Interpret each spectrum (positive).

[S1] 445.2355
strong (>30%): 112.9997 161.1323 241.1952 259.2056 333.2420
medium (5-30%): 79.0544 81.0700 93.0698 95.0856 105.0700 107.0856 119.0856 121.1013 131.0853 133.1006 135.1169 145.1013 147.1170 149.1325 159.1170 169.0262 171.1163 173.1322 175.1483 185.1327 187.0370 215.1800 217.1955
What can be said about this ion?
C22H38O7P+; most likely C22H37O7P as [M+H]+. No structure assigned. Estimated probability 0.84. Eluted at 251 s.
Peak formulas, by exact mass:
- m/z 79.0544 C6H7+
- m/z 81.0700 C6H9+
- m/z 93.0698 C7H9+
- m/z 95.0856 C7H11+
- m/z 105.0700 C8H9+
- m/z 107.0856 C8H11+
- m/z 112.9997 CH6O4P+
- m/z 119.0856 C9H11+
- m/z 121.1013 C9H13+
- m/z 131.0853 C10H11+
- m/z 133.1006 C10H13+
- m/z 135.1169 C10H15+
- m/z 145.1013 C11H13+
- m/z 147.1170 C11H15+
- m/z 149.1325 C11H17+
- m/z 159.1170 C12H15+
- m/z 161.1323 C12H17+
- m/z 169.0262 C4H10O5P+
- m/z 171.1163 C13H15+
- m/z 173.1322 C13H17+
- m/z 175.1483 C13H19+
- m/z 185.1327 C14H17+
- m/z 187.0370 C4H12O6P+
- m/z 215.1800 C16H23+
- m/z 217.1955 C16H25+
- m/z 241.1952 C18H25+
- m/z 259.2056 C18H27O+
- m/z 333.2420 C21H33O3+
Chance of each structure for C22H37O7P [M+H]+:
- CCC=CCC=CCC=CCC=CCCCCC(=O)OCC(O)COP(=O)(O)OC (in silico) (8%)
- CCC=CCC=CCC=CCC=CCCCCC(=O)OC(CO)COP(=O)(O)OC (in silico) (3%)
- not listed (89%)

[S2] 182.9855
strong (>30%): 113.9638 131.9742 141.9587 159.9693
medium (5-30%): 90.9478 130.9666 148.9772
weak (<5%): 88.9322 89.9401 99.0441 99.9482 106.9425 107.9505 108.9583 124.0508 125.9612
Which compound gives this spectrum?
Likely inorganic or metal-containing ion. Estimated probability 0.80. Eluted at 264 s.

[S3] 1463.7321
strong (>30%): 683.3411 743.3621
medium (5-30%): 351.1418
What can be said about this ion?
Tentative composition C76H112NaO26+. Much of the strong signal is not assigned to this ion. Eluted at 223 s.

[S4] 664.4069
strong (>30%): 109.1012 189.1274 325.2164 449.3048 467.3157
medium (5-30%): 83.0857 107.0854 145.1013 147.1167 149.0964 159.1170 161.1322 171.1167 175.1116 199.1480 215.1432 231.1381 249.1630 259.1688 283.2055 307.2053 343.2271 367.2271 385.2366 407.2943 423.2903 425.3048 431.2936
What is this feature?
C36H58NO10+; most likely C36H54O10 as [M+NH4]+. No structure assigned. Class: Steroids and steroid derivatives. Estimated probability 0.88. Eluted at 245 s.
Peak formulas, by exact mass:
- m/z 83.0857 C6H11+
- m/z 107.0854 C8H11+
- m/z 109.1012 C8H13+
- m/z 145.1013 C11H13+
- m/z 147.1167 C11H15+
- m/z 149.0964 C10H13O+
- m/z 159.1170 C12H15+
- m/z 161.1322 C12H17+
- m/z 171.1167 C13H15+
- m/z 175.1116 C12H15O+
- m/z 189.1274 C13H17O+
- m/z 199.1480 C15H19+
- m/z 215.1432 C15H19O+
- m/z 231.1381 C15H19O2+
- m/z 249.1630 C19H21+
- m/z 259.1688 C17H23O2+
- m/z 283.2055 C20H27O+
- m/z 307.2053 C22H27O+
- m/z 325.2164 C22H29O2+
- m/z 343.2271 C22H31O3+
- m/z 367.2271 C24H31O3+
- m/z 385.2366 C24H33O4+
- m/z 407.2943 C28H39O2+
- m/z 423.2903 C28H39O3+
- m/z 425.3048 C28H41O3+
- m/z 467.3157 C30H43O4+
Chance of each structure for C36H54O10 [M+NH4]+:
- CC(C)=CC1CC(C)(O)C2C(CC3(C)C4CC=C5C(CC(OC6OC(CO)C(O)C(O)C6O)C(=O)C5(C)C)C4(C)C(=O)CC23C)O1 (in silico) (12%)
- not listed (88%)

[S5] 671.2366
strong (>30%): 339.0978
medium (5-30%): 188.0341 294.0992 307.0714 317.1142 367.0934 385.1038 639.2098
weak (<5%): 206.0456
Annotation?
Tentative composition C35H35N4O10+. Estimated probability 0.70. Eluted at 218 s.
Peak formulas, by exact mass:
- m/z 188.0341 C10H6NO3+
- m/z 307.0714 C17H11N2O4+
- m/z 317.1142 C16H17N2O5+
- m/z 339.0978 C18H15N2O5+
- m/z 367.0934 C19H15N2O6+
- m/z 385.1038 C19H17N2O7+
- m/z 639.2098 C34H31N4O9+ loss of CH4O

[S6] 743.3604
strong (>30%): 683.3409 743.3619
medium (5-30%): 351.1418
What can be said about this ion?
Likely Cucurbitacin B 2-O-beta-D-glucoside, CC(=O)OC(C)(C)C=CC(=O)C(C)(O)C1C(O)CC2(C)C3CC=C4C(CC(OC5OC(CO)C(O)C(O)C5O)C(=O)C4(C)C)C3(C)C(=O)CC12C or a close isomer (C38H56O13, [M+Na]+). Estimated probability 0.87. Eluted at 222 s.
Peak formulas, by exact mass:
- m/z 351.1418 C16H24NaO7+
- m/z 683.3409 C36H52NaO11+ loss of C2H4O2
- m/z 743.3619 precursor
Chance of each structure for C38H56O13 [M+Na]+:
- Cucurbitacin B 2-O-beta-D-glucoside, CC(=O)OC(C)(C)C=CC(=O)C(C)(O)C1C(O)CC2(C)C3CC=C4C(CC(OC5OC(CO)C(O)C(O)C5O)C(=O)C4(C)C)C3(C)C(=O)CC12C (49%)
- CC(=O)OC(C)(C)C=CC(=O)C(C)(O)C1C(OC2OC(CO)C(O)C(O)C2O)CC2(C)C3CC=C4C(CC(O)C(=O)C4(C)C)C3(C)C(=O)CC12C (5%)
- CC(=O)OC(C)(C)C=CC(=O)C(C)(O)C1C(O)CC2(C)C3CC=C4C(CC5OC6OC(CO)C(O)C(O)C6OC5(O)C4(C)C)C3(C)C(=O)CC12C (5%)
- not listed (41%)

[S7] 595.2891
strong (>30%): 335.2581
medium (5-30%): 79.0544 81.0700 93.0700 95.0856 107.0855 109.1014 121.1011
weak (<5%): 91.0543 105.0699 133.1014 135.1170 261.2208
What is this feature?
Likely the lipid LPI 18:3 (C27H47O12P, [M+H]+). Estimated probability 0.74. Eluted at 275 s.
Peak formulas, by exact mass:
- m/z 79.0544 C6H7+
- m/z 81.0700 C6H9+
- m/z 93.0700 C7H9+
- m/z 95.0856 C7H11+
- m/z 107.0855 C8H11+
- m/z 109.1014 C8H13+
- m/z 121.1011 C9H13+
- m/z 335.2581 C21H35O3+

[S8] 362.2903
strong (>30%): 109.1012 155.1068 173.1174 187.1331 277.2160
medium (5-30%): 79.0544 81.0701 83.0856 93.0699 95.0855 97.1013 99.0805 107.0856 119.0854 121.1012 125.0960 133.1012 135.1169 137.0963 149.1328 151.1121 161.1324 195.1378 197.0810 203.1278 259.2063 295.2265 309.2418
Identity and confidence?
C19H40NO5+; most likely C19H36O5 as [M+NH4]+. No structure assigned. Estimated probability 0.96. Eluted at 264 s.
Peak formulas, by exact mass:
- m/z 79.0544 C6H7+
- m/z 81.0701 C6H9+
- m/z 83.0856 C6H11+
- m/z 93.0699 C7H9+
- m/z 95.0855 C7H11+
- m/z 97.1013 C7H13+
- m/z 99.0805 C6H11O+
- m/z 107.0856 C8H11+
- m/z 109.1012 C8H13+
- m/z 119.0854 C9H11+
- m/z 121.1012 C9H13+
- m/z 125.0960 C8H13O+
- m/z 133.1012 C10H13+
- m/z 135.1169 C10H15+
- m/z 137.0963 C9H13O+
- m/z 149.1328 C11H17+
- m/z 151.1121 C10H15O+
- m/z 155.1068 C9H15O2+
- m/z 161.1324 C12H17+
- m/z 173.1174 C9H17O3+
- m/z 187.1331 C10H19O3+
- m/z 195.1378 C12H19O2+
- m/z 203.1278 C10H19O4+
- m/z 259.2063 C18H27O+
- m/z 277.2160 C18H29O2+ loss of CH11NO3
- m/z 295.2265 C18H31O3+ loss of CH9NO2
- m/z 309.2418 C19H33O3+ loss of 2 H2O + NH3

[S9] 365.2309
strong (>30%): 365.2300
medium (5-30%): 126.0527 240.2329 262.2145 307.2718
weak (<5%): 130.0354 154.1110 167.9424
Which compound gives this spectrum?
Ion formula C19H34NaO5+; adduct and structure open. This ion alone may not settle the call. Eluted at 256 s.

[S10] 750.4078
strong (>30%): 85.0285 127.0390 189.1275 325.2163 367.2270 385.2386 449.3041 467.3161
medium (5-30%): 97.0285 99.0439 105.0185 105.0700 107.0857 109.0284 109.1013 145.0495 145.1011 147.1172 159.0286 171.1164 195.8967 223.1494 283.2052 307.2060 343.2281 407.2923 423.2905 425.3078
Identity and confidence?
C39H60NO13+; most likely C39H56O13 as [M+NH4]+. No structure assigned. Estimated probability 0.80. Eluted at 258 s.
Peak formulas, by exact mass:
- m/z 85.0285 C4H5O2+
- m/z 97.0285 C5H5O2+
- m/z 99.0439 C5H7O2+
- m/z 105.0185 C3H5O4+
- m/z 105.0700 C8H9+
- m/z 107.0857 C8H11+
- m/z 109.0284 C6H5O2+
- m/z 109.1013 C8H13+
- m/z 127.0390 C6H7O3+
- m/z 145.0495 C6H9O4+
- m/z 145.1011 C11H13+
- m/z 147.1172 C11H15+
- m/z 159.0286 C6H7O5+
- m/z 171.1164 C13H15+
- m/z 189.1275 C13H17O+
- m/z 283.2052 C20H27O+
- m/z 307.2060 C22H27O+
- m/z 325.2163 C22H29O2+
- m/z 343.2281 C22H31O3+
- m/z 367.2270 C24H31O3+
- m/z 385.2386 C24H33O4+
- m/z 423.2905 C28H39O3+
- m/z 449.3041 C30H41O3+
- m/z 467.3161 C30H43O4+
Chance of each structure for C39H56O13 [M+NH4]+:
- CC(C)=CC1CC(C)(O)C2C(CC3(C)C4CC=C5C(CC(OC6OC(COC(=O)CC(=O)O)C(O)C(O)C6O)C(=O)C5(C)C)C4(C)C(=O)CC23C)O1 (in silico) (17%)
- not listed (83%)

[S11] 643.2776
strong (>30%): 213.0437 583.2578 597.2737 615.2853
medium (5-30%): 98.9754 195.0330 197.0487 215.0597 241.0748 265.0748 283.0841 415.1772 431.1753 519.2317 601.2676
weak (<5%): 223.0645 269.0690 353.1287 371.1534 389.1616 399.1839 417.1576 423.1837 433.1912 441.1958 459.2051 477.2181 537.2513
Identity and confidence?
Losses from the precursor: C2H2O to 601.2676, CH2O2 to 597.2737, C2H4O2 to 583.2578. Formula: undetermined. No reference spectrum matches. Eluted at 266 s.

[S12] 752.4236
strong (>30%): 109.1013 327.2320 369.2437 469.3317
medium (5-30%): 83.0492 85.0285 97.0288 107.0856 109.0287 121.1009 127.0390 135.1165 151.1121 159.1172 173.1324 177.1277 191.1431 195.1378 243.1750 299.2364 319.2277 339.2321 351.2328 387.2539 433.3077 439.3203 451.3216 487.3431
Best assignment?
C39H62NO13+; most likely C39H58O13 as [M+NH4]+. No structure assigned. A better scan would help confirm this. Estimated probability 0.71. Eluted at 237 s.
Peak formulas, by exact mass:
- m/z 83.0492 C5H7O+
- m/z 85.0285 C4H5O2+
- m/z 97.0288 C5H5O2+
- m/z 107.0856 C8H11+
- m/z 109.0287 C6H5O2+
- m/z 109.1013 C8H13+
- m/z 121.1009 C9H13+
- m/z 127.0390 C6H7O3+
- m/z 135.1165 C10H15+
- m/z 151.1121 C10H15O+
- m/z 159.1172 C12H15+
- m/z 173.1324 C13H17+
- m/z 177.1277 C12H17O+
- m/z 191.1431 C13H19O+
- m/z 195.1378 C12H19O2+
- m/z 243.1750 C17H23O+
- m/z 299.2364 C21H31O+
- m/z 319.2277 C20H31O3+
- m/z 327.2320 C22H31O2+
- m/z 339.2321 C23H31O2+
- m/z 351.2328 C24H31O2+
- m/z 369.2437 C24H33O3+
- m/z 387.2539 C24H35O4+
- m/z 439.3203 C29H43O3+
- m/z 451.3216 C30H43O3+
- m/z 469.3317 C30H45O4+
- m/z 487.3431 C30H47O5+

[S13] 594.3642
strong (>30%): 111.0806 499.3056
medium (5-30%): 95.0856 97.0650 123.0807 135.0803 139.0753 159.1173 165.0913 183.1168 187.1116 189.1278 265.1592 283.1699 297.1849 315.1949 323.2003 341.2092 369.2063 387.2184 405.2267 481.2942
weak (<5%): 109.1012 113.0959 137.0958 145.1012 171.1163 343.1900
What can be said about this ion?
[M+NH4]+ of C32H48O9; a weak lead is CC(=O)OC(C)(C)C=CC(=O)C(C)(O)C1C(O)CC2(C)C3C(O)C=C4C(CC(O)C(O)C4(C)C)C3(C)C(=O)CC12C or something close to it. Estimated probability 0.51. Eluted at 221 s.
Peak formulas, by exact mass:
- m/z 95.0856 C7H11+
- m/z 97.0650 C6H9O+
- m/z 111.0806 C7H11O+
- m/z 123.0807 C8H11O+
- m/z 135.0803 C9H11O+
- m/z 139.0753 C8H11O2+
- m/z 159.1173 C12H15+
- m/z 165.0913 C10H13O2+
- m/z 183.1168 C14H15+
- m/z 187.1116 C13H15O+
- m/z 189.1278 C13H17O+
- m/z 265.1592 C19H21O+
- m/z 283.1699 C19H23O2+
- m/z 297.1849 C20H25O2+
- m/z 315.1949 C20H27O3+
- m/z 323.2003 C22H27O2+
- m/z 387.2184 C23H31O5+
- m/z 405.2267 C23H33O6+
- m/z 481.2942 C30H41O5+
- m/z 499.3056 C30H43O6+ loss of C2H9NO3
Chance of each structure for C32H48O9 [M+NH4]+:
- CC(=O)OC(C)(C)C=CC(=O)C(C)(O)C1C(O)CC2(C)C3C(O)C=C4C(CC(O)C(O)C4(C)C)C3(C)C(=O)CC12C (34%)
- CC(=O)OC1C(C(C)(O)C(=O)C=CC(C)(C)O)C2(C)CC(=O)C3(C)C4CC(O)C(O)C(C)(C)C4=CCC3C2(C)C1O (5%)
- CC(=O)OC(C)(C)C=CC(=O)C(C)(O)C1C(O)CC2(C)C3CC=C(C(C)C)C(CC(=O)CO)C3(CO)C(=O)CC12C (4%)
- CC(=O)OC1C(O)C(C(C)(O)C(=O)C=CC(C)(C)O)C2(C)CC(=O)C3(C)C4CC(O)C(O)C(C)(C)C4=CCC3C12C (4%)
- not listed (53%)

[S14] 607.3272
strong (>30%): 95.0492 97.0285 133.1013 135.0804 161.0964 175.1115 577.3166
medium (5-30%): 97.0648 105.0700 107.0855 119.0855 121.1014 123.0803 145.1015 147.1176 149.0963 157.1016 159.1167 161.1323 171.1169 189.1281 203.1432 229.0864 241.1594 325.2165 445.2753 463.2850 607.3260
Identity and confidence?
Tentative composition C36H47O8+. This ion alone may not settle the call. Estimated probability 0.89. Eluted at 208 s.
Peak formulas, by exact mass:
- m/z 95.0492 C6H7O+
- m/z 97.0285 C5H5O2+
- m/z 97.0648 C6H9O+
- m/z 105.0700 C8H9+
- m/z 107.0855 C8H11+
- m/z 119.0855 C9H11+
- m/z 121.1014 C9H13+
- m/z 123.0803 C8H11O+
- m/z 133.1013 C10H13+
- m/z 135.0804 C9H11O+
- m/z 145.1015 C11H13+
- m/z 147.1176 C11H15+
- m/z 149.0963 C10H13O+
- m/z 157.1016 C12H13+
- m/z 159.1167 C12H15+
- m/z 161.0964 C11H13O+
- m/z 161.1323 C12H17+
- m/z 171.1169 C13H15+
- m/z 175.1115 C12H15O+
- m/z 189.1281 C13H17O+
- m/z 203.1432 C14H19O+
- m/z 229.0864 C14H13O3+
- m/z 241.1594 C17H21O+
- m/z 325.2165 C22H29O2+
- m/z 445.2753 C30H37O3+
- m/z 463.2850 C30H39O4+
- m/z 577.3166 C35H45O7+ loss of CH2O
- m/z 607.3260 precursor

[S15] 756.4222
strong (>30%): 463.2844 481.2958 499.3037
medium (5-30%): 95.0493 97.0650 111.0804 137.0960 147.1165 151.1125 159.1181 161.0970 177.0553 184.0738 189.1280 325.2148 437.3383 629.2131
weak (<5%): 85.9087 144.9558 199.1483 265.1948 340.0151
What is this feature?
By mass alone: 151.1125 C10H15O+, 147.1165 C11H15+, 137.0960 C9H13O+, 111.0804 C7H11O+, 97.0650 C6H9O+, 95.0493 C6H7O+. Formula: undetermined. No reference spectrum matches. Eluted at 221 s.

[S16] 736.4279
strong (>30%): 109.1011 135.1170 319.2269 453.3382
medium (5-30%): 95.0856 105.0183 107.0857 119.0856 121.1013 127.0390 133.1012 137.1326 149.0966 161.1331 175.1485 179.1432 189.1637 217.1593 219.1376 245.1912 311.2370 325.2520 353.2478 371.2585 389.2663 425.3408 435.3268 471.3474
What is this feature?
C39H62NO12+; most likely C39H58O12 as [M+NH4]+. No structure assigned. Estimated probability 0.87. Eluted at 253 s.
Peak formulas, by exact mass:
- m/z 95.0856 C7H11+
- m/z 105.0183 C3H5O4+
- m/z 107.0857 C8H11+
- m/z 109.1011 C8H13+
- m/z 119.0856 C9H11+
- m/z 121.1013 C9H13+
- m/z 127.0390 C6H7O3+
- m/z 133.1012 C10H13+
- m/z 135.1170 C10H15+
- m/z 137.1326 C10H17+
- m/z 149.0966 C10H13O+
- m/z 161.1331 C12H17+
- m/z 175.1485 C13H19+
- m/z 179.1432 C12H19O+
- m/z 189.1637 C14H21+
- m/z 217.1593 C15H21O+
- m/z 219.1376 C14H19O2+
- m/z 245.1912 C17H25O+
- m/z 311.2370 C22H31O+
- m/z 319.2269 C20H31O3+
- m/z 325.2520 C23H33O+
- m/z 353.2478 C24H33O2+
- m/z 371.2585 C24H35O3+
- m/z 425.3408 C29H45O2+
- m/z 435.3268 C30H43O2+
- m/z 453.3382 C30H45O3+
- m/z 471.3474 C30H47O4+

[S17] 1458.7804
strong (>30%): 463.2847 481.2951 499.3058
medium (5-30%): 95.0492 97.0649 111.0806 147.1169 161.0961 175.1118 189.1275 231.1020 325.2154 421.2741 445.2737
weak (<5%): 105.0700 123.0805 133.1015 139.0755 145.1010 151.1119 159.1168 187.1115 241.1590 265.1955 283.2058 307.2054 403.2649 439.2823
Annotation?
[2M+NH4]+ of C38H56O13; a weak lead is Cucurbitacin B 2-O-beta-D-glucoside, CC(=O)OC(C)(C)C=CC(=O)C(C)(O)C1C(O)CC2(C)C3CC=C4C(CC(OC5OC(CO)C(O)C(O)C5O)C(=O)C4(C)C)C3(C)C(=O)CC12C or something close to it. Class: Steroids and steroid derivatives. This ion alone may not settle the call. Estimated probability 0.69. Eluted at 223 s.
Peak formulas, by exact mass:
- m/z 95.0492 C6H7O+
- m/z 97.0649 C6H9O+
- m/z 105.0700 C8H9+
- m/z 111.0806 C7H11O+
- m/z 123.0805 C8H11O+
- m/z 145.1010 C11H13+
- m/z 147.1169 C11H15+
- m/z 151.1119 C10H15O+
- m/z 159.1168 C12H15+
- m/z 161.0961 C11H13O+
- m/z 175.1118 C12H15O+
- m/z 189.1275 C13H17O+
- m/z 231.1020 C14H15O3+
- m/z 241.1590 C17H21O+
- m/z 265.1955 C20H25+
- m/z 325.2154 C22H29O2+
- m/z 421.2741 C28H37O3+
- m/z 445.2737 C30H37O3+
- m/z 463.2847 C30H39O4+
- m/z 481.2951 C30H41O5+
- m/z 499.3058 C30H43O6+

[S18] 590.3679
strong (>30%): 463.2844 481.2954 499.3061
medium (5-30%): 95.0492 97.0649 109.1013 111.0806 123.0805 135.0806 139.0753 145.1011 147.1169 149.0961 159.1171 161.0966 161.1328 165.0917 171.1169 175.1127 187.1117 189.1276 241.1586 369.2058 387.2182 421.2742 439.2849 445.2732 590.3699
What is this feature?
[M+NH4]+ of C33H48O8; best candidate, uncertain: CCC(=O)OC(C)(C)C=CC(=O)C(C)(O)C1C(O)CC2(C)C3CC=C4C(CC(O)C(=O)C4(C)C)C3(C)C(=O)CC12C. Class: Steroids and steroid derivatives. Estimated probability 0.62. Eluted at 266 s.
Peak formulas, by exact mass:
- m/z 95.0492 C6H7O+
- m/z 97.0649 C6H9O+
- m/z 109.1013 C8H13+
- m/z 111.0806 C7H11O+
- m/z 123.0805 C8H11O+
- m/z 135.0806 C9H11O+
- m/z 139.0753 C8H11O2+
- m/z 145.1011 C11H13+
- m/z 147.1169 C11H15+
- m/z 149.0961 C10H13O+
- m/z 159.1171 C12H15+
- m/z 161.0966 C11H13O+
- m/z 161.1328 C12H17+
- m/z 165.0917 C10H13O2+
- m/z 171.1169 C13H15+
- m/z 175.1127 C12H15O+
- m/z 187.1117 C13H15O+
- m/z 189.1276 C13H17O+
- m/z 241.1586 C17H21O+
- m/z 369.2058 C23H29O4+
- m/z 387.2182 C23H31O5+
- m/z 439.2849 C28H39O4+
- m/z 445.2732 C30H37O3+
- m/z 463.2844 C30H39O4+
- m/z 481.2954 C30H41O5+
- m/z 499.3061 C30H43O6+ loss of C3H9NO2
- m/z 590.3699 precursor
Chance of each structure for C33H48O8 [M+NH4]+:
- CCC(=O)OC(C)(C)C=CC(=O)C(C)(O)C1C(O)CC2(C)C3CC=C4C(CC(O)C(=O)C4(C)C)C3(C)C(=O)CC12C (62%)
- not listed (38%)

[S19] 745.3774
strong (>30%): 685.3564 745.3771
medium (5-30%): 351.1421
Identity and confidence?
C38H58NaO13+; most likely C38H58O13 as [M+Na]+. No structure assigned. Estimated probability 0.76. Eluted at 226 s.
Peak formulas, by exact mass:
- m/z 351.1421 C16H24NaO7+
- m/z 685.3564 C36H54NaO11+ loss of C2H4O2
- m/z 745.3771 precursor
Chance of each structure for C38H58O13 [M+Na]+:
- Arvenin II, CC(=O)OC(C)(C)CCC(=O)C(C)(O)C1C(O)CC2(C)C3CC=C4C(CC(OC5OC(CO)C(O)C(O)C5O)C(=O)C4(C)C)C3(C)C(=O)CC12C (21%)
- not listed (79%)

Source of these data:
Species: Cucumis melo
Mass spectrometer: Q Exactive
Study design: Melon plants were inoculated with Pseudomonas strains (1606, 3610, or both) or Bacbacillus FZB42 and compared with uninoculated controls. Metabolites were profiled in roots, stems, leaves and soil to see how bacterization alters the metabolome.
Treatment: Pseudomonas 3610
Material: stem 5
Dataset: bacterized plants
Keywords: Bacterized plants
MassIVE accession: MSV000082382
